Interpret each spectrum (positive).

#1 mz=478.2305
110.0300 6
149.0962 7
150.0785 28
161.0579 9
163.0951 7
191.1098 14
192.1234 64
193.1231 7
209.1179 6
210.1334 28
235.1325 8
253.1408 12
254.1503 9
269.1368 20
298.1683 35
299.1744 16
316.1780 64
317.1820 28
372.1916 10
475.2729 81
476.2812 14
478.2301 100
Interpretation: Mass differences fit C6H10O5 to 316.1780, C6H12O6 to 298.1683. Fragments with one fitting formula: 149.0962 C10H13O+. No formula scored well. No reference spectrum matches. RT = 188 s

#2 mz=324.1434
133.0285 5 C8H5O2+
165.0547 17 C9H9O3+
193.0495 100 C10H9O4+
194.0538 13
237.0761 8 C12H13O5+
265.0707 4 C13H13O6+
324.1467 10 C16H22NO6+ (precursor)
Interpretation: Ion formula probably C16H22NO6+. (p = 0.53). RT = 203 s

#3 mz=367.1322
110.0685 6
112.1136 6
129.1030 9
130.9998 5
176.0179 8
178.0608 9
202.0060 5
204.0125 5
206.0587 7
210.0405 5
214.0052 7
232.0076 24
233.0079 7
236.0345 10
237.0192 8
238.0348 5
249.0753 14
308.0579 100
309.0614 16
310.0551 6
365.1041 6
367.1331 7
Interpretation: Mass differences fit C3H9N to 308.0579. Tentative formulas, best first: C20H20ClN4O+, score 0.08. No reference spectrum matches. RT = 230 s

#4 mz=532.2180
181.0490 8 C9H9O4+
225.0755 37 C11H13O5+
231.0643 15
265.0849 7
275.0551 31 C14H11O6+
276.0606 5
286.0469 6
297.1140 7
304.0578 15 C15H12O7+•
319.0815 100 C16H15O7+
320.0849 14
325.1069 10 C19H17O5+
342.1100 7
351.0886 8
357.1349 4
369.0981 5 C20H17O7+
383.1141 6 C21H19O7+
411.1097 17
412.1122 5
473.1427 83
474.1465 25
532.2189 11 C27H34NO10+ (precursor)
Interpretation: Likely formula C27H34NO10 ([M]+, ion C27H34NO10+). (p = 0.79). RT = 231 s.
Possible structures for C27H34NO10 [M]+ (probability): COc1cc(C2c3c(cc(OC)c(O)c3OC)C=C(C(=O)O)C2C(=O)OCC[N+](C)(C)C)cc(OC)c1O (in silico) 12% | none of these 88%

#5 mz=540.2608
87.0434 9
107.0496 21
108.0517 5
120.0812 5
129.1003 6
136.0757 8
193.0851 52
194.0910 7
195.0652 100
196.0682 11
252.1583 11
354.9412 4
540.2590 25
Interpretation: Fragments with one fitting formula: 136.0757 C8H10NO+, 120.0812 C8H10N+, 107.0496 C7H7O+. No formula scored well. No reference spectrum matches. RT = 257 s

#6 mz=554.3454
104.1071 16 C5H14NO+
184.0734 100
185.0771 8
222.0894 5 C8H17NO4P+
238.0841 5 C8H17NO5P+
256.0912 8
258.1105 4 C8H21NO6P+
299.1159 6
312.1214 19 C11H23NO7P+
499.2418 14
520.3364 11
536.3407 4
554.3441 10 C26H53NO9P+ (precursor)
Interpretation: Likely formula C26H52NO9P ([M+H]+, ion C26H53NO9P+). Class: Glycerophospholipids. (p = 0.96). RT = 377 s.
Possible structures for C26H52NO9P [M+H]+ (probability): CC(=O)OC(COCCCCCCCCCCCCCCCC(=O)O)COP(=O)([O-])OCC[N+](C)(C)C 24% | CCCCCCCCC1OC1CCCCCCCC(=O)OCC(COP(=O)([O-])OCC[N+](C)(C)C)OO (in silico) 5% | none of these 71%

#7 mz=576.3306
104.1077 40 C5H14NO+
124.9993 7 C2H6O4P+
146.9807 5
184.0734 100
258.1124 6 C15H16NO3+
387.1169 36
390.1599 8
408.1773 33 C17H31NO8P+
411.3619 8
412.3563 5
446.1941 13 C20H33NO8P+
540.3029 7
Interpretation: Likely formula C28H50NO9P ([M+H]+, ion C28H51NO9P+). (p = 0.70). RT = 379 s

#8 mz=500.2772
91.0537 5 C7H7+
93.0699 5 C7H9+
126.1024 4
157.1032 7
184.0727 6
195.0021 100 C3H9NaO6P+
197.0099 7
241.1286 7
306.2794 10 C20H36NO+
317.1201 4
359.2568 11 C21H36NaO3+
455.2131 6
Interpretation: Ion formula probably C23H44NNaO7P+. Class: Glycerophospholipids. (p = 0.73). RT = 399 s

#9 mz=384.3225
113.0704 9 C5H9N2O+
141.0659 55 C6H9N2O2+
212.2376 21 C14H30N+
281.2592 5 C17H33N2O+
352.2964 100 C20H38N3O2+
353.2994 19
384.3218 35 C21H42N3O3+ (precursor)
Interpretation: Ion formula probably C21H42N3O3+. Another ion of the same compound would help confirm this. (p = 0.90). RT = 433 s

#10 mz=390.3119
114.0663 10 C4H8N3O+
137.0450 6
153.0400 11
330.2912 9 C21H36N3+
358.2855 100 C22H36N3O+
359.2890 19
390.3099 25 C23H40N3O2+ (precursor)
Interpretation: Ion formula probably C23H40N3O2+. (p = 0.67). RT = 438 s.
Possible structures for C23H39N3O2 [M+H]+ (probability): CCCCCCCC1CC2CCC3=C(C(=O)OC)C(CCCCC)N=C(N1)N32 39% | CCCCCCC=CCC1CCC2=C(C(=O)OC)C(CCCCC)N=C(N)N21 8% | none of these 53%

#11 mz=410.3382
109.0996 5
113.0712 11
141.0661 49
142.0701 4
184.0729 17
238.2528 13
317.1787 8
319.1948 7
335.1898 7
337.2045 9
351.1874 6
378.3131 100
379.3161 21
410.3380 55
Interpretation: Mass differences fit CH4O to 378.3131. Fragments with one fitting formula: 141.0661 C6H9N2O2+, 113.0712 C5H9N2O+. No formula scored well. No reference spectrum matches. RT = 445 s

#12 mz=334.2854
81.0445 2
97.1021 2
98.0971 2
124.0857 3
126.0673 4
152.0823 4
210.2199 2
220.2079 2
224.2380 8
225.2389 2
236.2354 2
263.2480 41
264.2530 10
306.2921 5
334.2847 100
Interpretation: Fragments with one fitting formula: 152.0823 C7H10N3O+, 81.0445 C4H5N2+. Tentative formulas, best first: C20H36N3O+, score 0.18. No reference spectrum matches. RT = 448 s

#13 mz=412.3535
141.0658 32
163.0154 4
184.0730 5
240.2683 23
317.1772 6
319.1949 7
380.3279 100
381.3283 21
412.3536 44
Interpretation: Mass differences fit CH4O to 380.3279. Fragments with one fitting formula: 141.0658 C6H9N2O2+. Tentative formulas, best first: C23H46N3O3+, score 0.40. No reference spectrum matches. RT = 472 s

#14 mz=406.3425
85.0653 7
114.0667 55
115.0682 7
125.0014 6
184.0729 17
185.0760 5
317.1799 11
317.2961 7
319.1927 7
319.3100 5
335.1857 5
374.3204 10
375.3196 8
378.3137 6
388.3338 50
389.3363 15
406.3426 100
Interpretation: Fragments with one fitting formula: 114.0667 C4H8N3O+, 85.0653 C5H9O+. No formula scored well. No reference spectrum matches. RT = 475 s

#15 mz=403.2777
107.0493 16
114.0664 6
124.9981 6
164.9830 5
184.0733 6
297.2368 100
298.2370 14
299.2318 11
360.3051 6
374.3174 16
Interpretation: Fragments with one fitting formula: 114.0664 C4H8N3O+, 107.0493 C7H7O+. No formula scored well. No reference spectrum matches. RT = 486 s

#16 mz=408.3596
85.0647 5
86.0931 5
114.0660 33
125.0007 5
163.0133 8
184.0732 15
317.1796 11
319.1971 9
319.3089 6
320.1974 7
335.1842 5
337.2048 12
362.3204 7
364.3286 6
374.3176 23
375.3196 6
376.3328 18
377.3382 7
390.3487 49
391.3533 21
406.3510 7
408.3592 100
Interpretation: Mass differences fit H2O to 390.3487, CH4O to 376.3328. Fragments with one fitting formula: 114.0660 C4H8N3O+, 85.0647 C5H9O+. Tentative formulas, best first: C24H46N3O2+, score 0.48. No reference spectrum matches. RT = 502 s

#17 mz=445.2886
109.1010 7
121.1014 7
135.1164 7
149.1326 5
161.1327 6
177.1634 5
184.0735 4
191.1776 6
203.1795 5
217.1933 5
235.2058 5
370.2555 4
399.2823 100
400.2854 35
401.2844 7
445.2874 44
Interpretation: Mass differences fit CH2O2 to 399.2823. Fragments with one fitting formula: 161.1327 C12H17+, 135.1164 C10H15+, 121.1014 C9H13+, 109.1010 C8H13+. No formula scored well. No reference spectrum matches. RT = 533 s

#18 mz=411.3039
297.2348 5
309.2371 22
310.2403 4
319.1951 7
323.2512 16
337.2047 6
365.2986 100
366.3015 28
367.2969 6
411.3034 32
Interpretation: Mass differences fit CH2O2 to 365.2986. Tentative formulas, best first: C23H43N2O2S+, score 0.11. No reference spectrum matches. RT = 534 s

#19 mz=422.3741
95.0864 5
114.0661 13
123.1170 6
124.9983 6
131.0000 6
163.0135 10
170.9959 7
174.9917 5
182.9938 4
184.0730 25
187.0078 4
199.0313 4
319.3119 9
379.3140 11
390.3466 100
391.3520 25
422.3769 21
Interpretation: Fragments with one fitting formula: 123.1170 C9H15+, 114.0661 C4H8N3O+. No formula scored well. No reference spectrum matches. RT = 550 s

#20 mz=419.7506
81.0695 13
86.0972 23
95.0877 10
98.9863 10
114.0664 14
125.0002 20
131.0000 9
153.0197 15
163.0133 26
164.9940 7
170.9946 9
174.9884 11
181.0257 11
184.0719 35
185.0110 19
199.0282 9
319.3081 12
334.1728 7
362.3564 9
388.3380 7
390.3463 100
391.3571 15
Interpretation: Fragments with one fitting formula: 114.0664 C4H8N3O+, 81.0695 C6H9+. No formula scored well. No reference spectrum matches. RT = 552 s

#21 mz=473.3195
427.3142 100 C27H43N2S+
428.3179 29
429.3172 9
473.3195 50
Interpretation: Ion formula probably C28H45N2O2S+. Another ion of the same compound would help confirm this. (p = 0.56). RT = 574 s

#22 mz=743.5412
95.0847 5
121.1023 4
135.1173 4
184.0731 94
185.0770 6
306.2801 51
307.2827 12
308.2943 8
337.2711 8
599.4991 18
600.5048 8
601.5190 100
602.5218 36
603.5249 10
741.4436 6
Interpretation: Composition C41H77NO8P+; not identified further. The selected precursor is its M+1 isotope peak. (p = 0.96). RT = 607 s

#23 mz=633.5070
109.1012 7 C8H13+
171.0805 2 C12H11O+
183.1718 3
184.0720 3
339.2842 3
383.3058 3
384.3203 3
405.3015 4
411.3463 29 C25H47O4+
412.3498 3
413.3485 4
433.3289 10 C25H46NaO4+
439.3764 7 C25H52NaO4+
440.3867 4
461.3583 4
467.4077 5 C27H56NaO4+
468.4173 5
630.4841 3
630.5990 2
631.3401 3
631.5048 5
633.5056 100 C37H70NaO6+ (precursor)
Interpretation: Likely formula C37H70O6 ([M+Na]+, ion C37H70NaO6+). (p = 0.93). RT = 613 s

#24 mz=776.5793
146.9818 26
184.0732 100
185.0759 6
575.5028 11 C37H67O4+
576.5079 4
597.4854 27 C32H70O7P+
598.4877 7
721.4780 22
722.4824 7
758.5663 5
774.5625 7
Interpretation: Ion formula probably C42H83NO9P+. Class: Glycerophospholipids. (p = 0.62). RT = 625 s

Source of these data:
Source given for the study: food metagenome
Acquired on: maXis
Preparation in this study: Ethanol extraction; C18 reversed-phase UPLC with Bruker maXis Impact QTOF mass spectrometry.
Sample: extract: ethanol; method: C18 RP-UPLC, Bruker maXis Impact QTOF; material: food
Dataset: ONR - Human Diet - QTOF
Keywords: food
